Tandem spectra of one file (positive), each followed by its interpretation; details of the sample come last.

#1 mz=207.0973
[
(56.0497, 30) C3H6N+
(60.0446, 96) C2H6NO+
(60.0810, 34) C3H10N+
(70.0652, 27) C4H8N+
(74.0600, 90) C3H8NO+
(84.0444, 25) C4H6NO+
(84.0807, 83) C5H10N+
(102.0173, 28)
(102.0550, 21) C4H8NO2+
(104.1069, 20) C5H14NO+
(110.0712, 100)
(120.0655, 72) C4H10NO3+ (loss of C3H5NO2)
(133.0346, 26)
(189.0868, 33) C7H13N2O4+ (loss of H2O)
]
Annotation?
Tentative composition C7H15N2O5+. Class: Carboxylic acids and derivatives. (p = 0.56). Retention time: 0.3 min.

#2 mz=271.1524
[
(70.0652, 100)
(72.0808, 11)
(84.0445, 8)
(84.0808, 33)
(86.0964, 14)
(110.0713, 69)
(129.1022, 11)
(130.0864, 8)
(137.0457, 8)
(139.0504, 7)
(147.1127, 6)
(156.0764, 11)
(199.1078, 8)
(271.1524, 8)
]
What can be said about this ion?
Tentative formulas, best first: C8H24N4O4P+, score 0.11. Low-mass fragments fit 156.0764 C6H10N3O2+, 147.1127 C6H15N2O2+, 137.0457 C5H5N4O+, 129.1022 C6H13N2O+, 110.0713 C5H8N3+, 86.0964 C5H12N+, 84.0808 C5H10N+, 84.0445 C4H6NO+, 72.0808 C4H10N+, 70.0652 C4H8N+. Possible markers: 110.0713 (histidine immonium), 84.0808 (lysine or pipecolate immonium), 70.0652 (proline immonium). Retention time: 0.5 min.

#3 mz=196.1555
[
(70.0652, 70) C4H8N+
(72.0809, 34) C4H10N+
(72.9373, 36)
(85.0760, 41) C4H9N2+
(97.0759, 36) C5H9N2+ (loss of C4H9N3)
(112.0869, 65) C5H10N3+ (loss of C4H8N2)
(113.9637, 100)
(114.1024, 45) C5H12N3+ (loss of C4H6N2)
(125.9642, 79)
(138.1023, 48) C7H12N3+ (loss of C2H6N2)
(153.1131, 39) C7H13N4+ (loss of C2H5N)
(178.9907, 40)
(179.1289, 36) C9H15N4+ (loss of NH3)
(196.1573, 42) C9H18N5+ (precursor)
]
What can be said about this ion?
Composition C9H18N5+; not identified further. (p = 0.91). Retention time: 3.7 min.

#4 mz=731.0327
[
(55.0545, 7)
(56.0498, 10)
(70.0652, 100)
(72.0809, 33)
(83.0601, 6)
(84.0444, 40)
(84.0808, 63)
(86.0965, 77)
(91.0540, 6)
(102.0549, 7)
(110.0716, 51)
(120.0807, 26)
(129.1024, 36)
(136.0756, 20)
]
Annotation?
Low-mass fragments fit 136.0756 C8H10NO+, 129.1024 C6H13N2O+, 120.0807 C8H10N+, 110.0716 C5H8N3+, 102.0549 C4H8NO2+, 91.0540 C7H7+, 86.0965 C5H12N+, 84.0808 C5H10N+, 84.0444 C4H6NO+, 83.0601 C4H7N2+, 72.0809 C4H10N+, 70.0652 C4H8N+, 56.0498 C3H6N+, 55.0545 C4H7+. Possible markers: 136.0756 (tyrosine immonium), 120.0807 (phenylalanine immonium), 110.0716 (histidine immonium). Retention time: 6.0 min.

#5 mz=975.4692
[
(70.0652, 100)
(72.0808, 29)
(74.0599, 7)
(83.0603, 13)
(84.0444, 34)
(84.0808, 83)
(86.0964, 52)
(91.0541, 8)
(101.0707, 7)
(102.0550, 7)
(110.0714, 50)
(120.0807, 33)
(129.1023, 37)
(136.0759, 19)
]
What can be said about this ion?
Low-mass fragments fit 136.0759 C8H10NO+, 129.1023 C6H13N2O+, 120.0807 C8H10N+, 110.0714 C5H8N3+, 102.0550 C4H8NO2+, 101.0707 C4H9N2O+, 91.0541 C7H7+, 86.0964 C5H12N+, 84.0808 C5H10N+, 84.0444 C4H6NO+, 83.0603 C4H7N2+, 74.0599 C3H8NO+, 72.0808 C4H10N+, 70.0652 C4H8N+. Possible markers: 136.0759 (tyrosine immonium), 120.0807 (phenylalanine immonium), 110.0714 (histidine immonium). Retention time: 6.2 min.

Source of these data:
Acquired on: Q Exactive
This injection: method: C8 reverse phase, positive mode, Q Exactive ddMS2; run type: pooled QC
Data set: Mice GIMap Small-Intestine Positive
